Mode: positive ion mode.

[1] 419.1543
strong (>30%): 201.123 [C9H17N2O3+] 301.139 [C13H21N2O6+] 319.234 419.154 [C17H24N4NaO7+ (precursor)]
medium (5-30%): 84.081 [C5H10N+] 102.091 [C5H12NO+] 119.118 [C5H15N2O+] 283.129 [C13H19N2O5+] 306.106 [C12H17N3NaO5+]
weak (<5%): 154.086 [C8H12NO2+] 219.134 [C9H19N2O4+] 320.237
What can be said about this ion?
C17H24N4NaO7+; most likely C17H24N4O7 as [M+Na]+. No structure assigned. Another ion of the same compound would help confirm this. Estimated probability 0.90. Retention time: 3.1 min.

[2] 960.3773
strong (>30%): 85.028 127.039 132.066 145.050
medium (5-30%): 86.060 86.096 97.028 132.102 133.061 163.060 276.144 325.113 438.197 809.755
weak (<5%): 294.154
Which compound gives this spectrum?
Low-mass fragments fit 163.060 C6H11O5+, 145.050 C6H9O4+, 132.102 C6H14NO2+, 132.066 C5H10NO3+, 127.039 C6H7O3+, 97.028 C5H5O2+, 86.096 C5H12N+, 86.060 C4H8NO+, 85.028 C4H5O2+. Commonly read as 163.060 (hexose oxonium), 86.096 (leucine or isoleucine immonium), though other structures fit. No confident formula. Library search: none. Retention time: 2.3 min.

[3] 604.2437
strong (>30%): 262.129 [C11H20NO6+] 353.091
medium (5-30%): 85.028 [C4H5O2+] 118.086 [C5H12NO2+] 234.133 [C10H20NO5+] 244.118 [C11H18NO5+] 263.060 [C6H15O11+] 263.132 272.065 424.182 [C17H30NO11+]
Best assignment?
C23H42NO17+; most likely C23H41NO17 as [M+H]+. No structure assigned. Estimated probability 0.89. Retention time: 2.5 min.

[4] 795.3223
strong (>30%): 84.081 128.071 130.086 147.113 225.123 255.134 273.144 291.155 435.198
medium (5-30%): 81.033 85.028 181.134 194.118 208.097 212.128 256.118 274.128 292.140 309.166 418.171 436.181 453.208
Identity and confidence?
Low-mass fragments fit 147.113 C6H15N2O2+, 130.086 C6H12NO2+, 128.071 C6H10NO2+, 85.028 C4H5O2+, 84.081 C5H10N+, 81.033 C5H5O+. Commonly read as 84.081 (lysine or pipecolate immonium), though other structures fit. No confident formula. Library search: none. Retention time: 1.7 min.

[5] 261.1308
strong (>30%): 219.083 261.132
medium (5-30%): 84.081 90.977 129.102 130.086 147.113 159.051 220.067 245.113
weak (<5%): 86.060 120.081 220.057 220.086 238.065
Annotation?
Low-mass fragments fit 130.086 C6H12NO2+, 129.102 C6H13N2O+, 84.081 C5H10N+. Commonly read as 84.081 (lysine or pipecolate immonium), though other structures fit. No confident formula. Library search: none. Retention time: 2.0 min.

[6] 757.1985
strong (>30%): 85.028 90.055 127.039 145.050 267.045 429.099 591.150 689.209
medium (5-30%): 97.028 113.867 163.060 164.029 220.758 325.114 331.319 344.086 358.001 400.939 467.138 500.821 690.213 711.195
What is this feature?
Precursor loses CH2O2 to 711.195. Low-mass fragments fit 163.060 C6H11O5+, 145.050 C6H9O4+, 127.039 C6H7O3+, 97.028 C5H5O2+, 90.055 C3H8NO2+, 85.028 C4H5O2+. Formula candidates: C37H33N4O14+, score 0.41. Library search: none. Retention time: 2.1 min.

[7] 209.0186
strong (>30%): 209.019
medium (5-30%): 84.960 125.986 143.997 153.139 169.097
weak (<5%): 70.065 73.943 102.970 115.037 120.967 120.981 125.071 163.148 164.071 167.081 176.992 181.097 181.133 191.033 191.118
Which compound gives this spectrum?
Precursor loses CH4O to 176.992. No confident formula. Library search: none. Retention time: 3.0 min.

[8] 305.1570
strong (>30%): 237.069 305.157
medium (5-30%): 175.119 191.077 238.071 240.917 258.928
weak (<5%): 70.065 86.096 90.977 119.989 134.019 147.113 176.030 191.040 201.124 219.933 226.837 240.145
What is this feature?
Low-mass fragments fit 147.113 C6H15N2O2+, 86.096 C5H12N+, 70.065 C4H8N+. No confident formula. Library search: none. Retention time: 2.0 min.

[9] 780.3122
strong (>30%): 276.144 [C12H22NO6+]
medium (5-30%): 85.028 [C4H5O2+] 210.113 [C11H16NO3+] 248.150 [C11H22NO5+] 258.133 [C12H20NO5+] 438.197 [C18H32NO11+]
weak (<5%): 132.102 [C6H14NO2+] 145.050 [C6H9O4+] 230.139 [C11H20NO4+] 240.123 [C12H18NO4+] 277.148 420.189
Which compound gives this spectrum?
C30H54NO22+; most likely C30H53NO22 as [M+H]+. No structure assigned. Estimated probability 0.86. Retention time: 2.5 min.

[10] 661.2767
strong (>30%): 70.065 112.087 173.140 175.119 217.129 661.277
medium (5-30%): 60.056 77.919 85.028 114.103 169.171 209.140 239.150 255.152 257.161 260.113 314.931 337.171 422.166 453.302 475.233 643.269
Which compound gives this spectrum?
Precursor loses C12H20O10 to 337.171. Formula candidates: C24H45N4O17+, score 0.58; C37H37N6O6+, score 0.20. Top candidate: [M+H]+ of C24H44N4O17. Assuming C24H45N4O17+: assigned ions: 643.269 C24H43N4O16+, 422.166 C17H28NO11+, 260.113 C11H18NO6+, 257.161 C11H21N4O3+, 217.129 C8H17N4O3+, 209.140 C10H17N4O+, 175.119 C6H15N4O2+, 173.140 C7H17N4O+, 114.103 C5H12N3+, 112.087 C5H10N3+, 85.028 C4H5O2+, 70.065 C4H8N+. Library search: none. Retention time: 1.7 min.

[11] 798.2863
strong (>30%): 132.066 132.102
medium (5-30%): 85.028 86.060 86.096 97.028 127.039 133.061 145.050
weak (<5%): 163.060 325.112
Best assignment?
Low-mass fragments fit 145.050 C6H9O4+, 132.102 C6H14NO2+, 132.066 C5H10NO3+, 127.039 C6H7O3+, 97.028 C5H5O2+, 86.096 C5H12N+, 86.060 C4H8NO+, 85.028 C4H5O2+. Commonly read as 86.096 (leucine or isoleucine immonium), though other structures fit. No confident formula. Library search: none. Retention time: 2.2 min.

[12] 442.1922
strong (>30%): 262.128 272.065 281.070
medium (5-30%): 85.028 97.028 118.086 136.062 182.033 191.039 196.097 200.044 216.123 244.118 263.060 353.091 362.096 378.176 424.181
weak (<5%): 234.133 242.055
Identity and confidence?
C17H32NO12+; most likely C17H31NO12 as [M+H]+. No structure assigned. Retention time: 2.2 min.

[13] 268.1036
strong (>30%): 132.065 [C5H10NO3+] 136.062 [C5H6N5+] 137.046 [C5H5N4O+] 152.057 [C5H6N5O+] 203.079
medium (5-30%): 132.102 181.095 204.083 205.095 227.011 228.233 245.022 251.101 268.104 [C10H14N5O4+ (precursor)]
weak (<5%): 221.090 227.101
What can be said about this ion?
C10H14N5O4+; most likely C10H13N5O4 as [M+H]+. No structure assigned. Estimated probability 0.77. Retention time: 2.6 min.
Candidates for C10H13N5O4 [M+H]+, with the chance of each: Nc1nc(=O)c2ncn(C3OC(CO)CC3O)c2[nH]1: 0.07; Oxetanocin G, N=c1nc(O)c2ncn(C3OC(CO)C3CO)c2[nH]1: 0.05; Nc1nc2c(ncn2COC2(CO)CC2O)c(=O)[nH]1: 0.04; not listed: 0.84

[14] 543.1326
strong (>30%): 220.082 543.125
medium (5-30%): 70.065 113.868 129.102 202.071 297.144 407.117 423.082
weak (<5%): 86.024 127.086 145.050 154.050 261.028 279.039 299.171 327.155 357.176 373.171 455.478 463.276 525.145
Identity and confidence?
Low-mass fragments fit 154.050 C7H8NO3+, 129.102 C6H13N2O+, 127.086 C6H11N2O+, 86.024 C3H4NO2+, 70.065 C4H8N+. Commonly read as 70.065 (proline immonium), though other structures fit. No confident formula. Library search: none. Retention time: 2.0 min.

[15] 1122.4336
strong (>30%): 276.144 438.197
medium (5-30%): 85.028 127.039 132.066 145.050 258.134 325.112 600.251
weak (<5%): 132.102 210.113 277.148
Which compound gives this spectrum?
Low-mass fragments fit 145.050 C6H9O4+, 132.066 C5H10NO3+, 127.039 C6H7O3+, 85.028 C4H5O2+. No confident formula. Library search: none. Retention time: 2.2 min.

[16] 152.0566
strong (>30%): 152.057 [C5H6N5O+ (precursor)]
weak (<5%): 83.060 110.035 [C4H4N3O+ (CH2N2 lost)] 123.092 127.050 128.045 135.030 [C5H3N4O+ (NH3 lost)]
Annotation?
Ion formula C5H6N5O+; adduct and structure open. This scan alone may not settle the call. Estimated probability 0.98. Retention time: 2.2 min.

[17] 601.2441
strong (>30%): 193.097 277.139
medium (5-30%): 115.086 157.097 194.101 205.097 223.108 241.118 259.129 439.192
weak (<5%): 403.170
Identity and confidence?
Precursor loses C6H10O5 to 439.192, C12H20O10 to 277.139. Low-mass fragments fit 157.097 C7H13N2O2+, 115.086 C5H11N2O+. No confident formula. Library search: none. Retention time: 1.8 min.

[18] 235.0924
strong (>30%): 102.055 [C4H8NO2+] 160.060 [C6H10NO4+ (C2H5NO2 lost)] 189.087 [C7H13N2O4+ (CH2O2 lost)] 217.082 [C8H13N2O5+ (H2O lost)] 235.093 [C8H15N2O6+ (precursor)]
medium (5-30%): 56.050 [C3H6N+] 70.065 [C4H8N+] 110.071 132.066 [C5H10NO3+] 162.103 207.124
weak (<5%): 166.061 171.076 [C7H11N2O3+ (CH2O2 + H2O lost)]
What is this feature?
[M+H]+ of C8H14N2O6; best candidate, uncertain: Ethylenediaminetriacetic acid, O=C(O)CNCCN(CC(=O)O)CC(=O)O. Class: Carboxylic acids and derivatives. Estimated probability 0.69. Retention time: 2.7 min.
Candidates for C8H14N2O6 [M+H]+, with the chance of each: Ethylenediaminetriacetic acid, O=C(O)CNCCN(CC(=O)O)CC(=O)O: 0.69; not listed: 0.31

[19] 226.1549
strong (>30%): 209.128 [C11H17N2O2+ (NH3 lost)] 226.155 [C11H20N3O2+ (precursor)]
medium (5-30%): 90.977
weak (<5%): 158.964 210.132
What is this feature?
C11H20N3O2+; most likely C11H19N3O2 as [M+H]+. No structure assigned. Estimated probability 0.87. Retention time: 1.9 min.
Candidates for C11H19N3O2 [M+H]+, with the chance of each: NCCCCC1NC(=O)C2CCCN2C1=O: 0.35; not listed: 0.65

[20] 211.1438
strong (>30%): 211.144 [C11H19N2O2+ (precursor)]
medium (5-30%): 70.065 [C4H8N+] 86.096 [C5H12N+] 169.097 [C8H13N2O2+ (C3H6 lost)] 195.076
weak (<5%): 86.060 [C4H8NO+] 98.060 [C5H8NO+] 114.055 [C5H8NO2+ (C6H11N lost)] 128.951 138.128 [C9H16N+ (C2H3NO2 lost)] 141.102 [C7H13N2O+ (C4H6O lost)] 170.100 171.076 183.059 183.149 [C10H19N2O+ (CO lost)] 194.042
Which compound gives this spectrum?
C11H19N2O2+; most likely C11H18N2O2 as [M+H]+. No structure assigned. Class: Carboxylic acids and derivatives. Estimated probability 0.81. Retention time: 2.8 min.
Candidates for C11H18N2O2 [M+H]+, with the chance of each: Cyclo(proline-leucine), CC(C)CC1NC(=O)C2CCCN2C1=O: 0.13; not listed: 0.87

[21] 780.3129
strong (>30%): 276.144 [C12H22NO6+]
medium (5-30%): 85.028 [C4H5O2+] 132.102 [C6H14NO2+] 210.112 [C11H16NO3+] 230.139 [C11H20NO4+] 258.134 [C12H20NO5+] 277.148 438.197 [C18H32NO11+]
weak (<5%): 145.049 [C6H9O4+] 240.123 [C12H18NO4+] 248.149 [C11H22NO5+]
What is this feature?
C30H54NO22+; most likely C30H53NO22 as [M+H]+. No structure assigned. Estimated probability 0.86. Retention time: 2.1 min.

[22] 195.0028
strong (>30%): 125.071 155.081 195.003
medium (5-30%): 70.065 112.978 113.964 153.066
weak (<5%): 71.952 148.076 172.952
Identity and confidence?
No confident formula. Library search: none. Retention time: 2.9 min.

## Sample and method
Species: Micromonospora chokoriensis
Instrument: Q Exactive
Preparation in this study: Bligh and Dyer liquid-liquid extraction of agar-grown cultures; dried lower layer reconstituted in methanol; LC-MS/MS on Q Exactive.
Medium: A1 agar
Method: Q Exactive
Extract: Bligh and Dyer extraction, lower layer, methanol reconstituted
Dataset: Micromonospora DesFerrioxamines
Repository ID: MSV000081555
